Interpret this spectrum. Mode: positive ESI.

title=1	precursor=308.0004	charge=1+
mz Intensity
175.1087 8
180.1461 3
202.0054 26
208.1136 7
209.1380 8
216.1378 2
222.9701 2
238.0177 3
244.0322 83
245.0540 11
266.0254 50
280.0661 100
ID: Reads as inorganic or metal-containing ion. A better scan would help confirm this. (p = 0.78). Retention time: 324 s. Collision energy 35.

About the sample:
Study organism: Brassica oleracea var. capitata
Instrument: LTQ-FT (Thermo Fisher Scientific)
Run details: organism: Brassica oleracea var. capitata; cultivar: YR Tenkuu; tissue: leaf
Study: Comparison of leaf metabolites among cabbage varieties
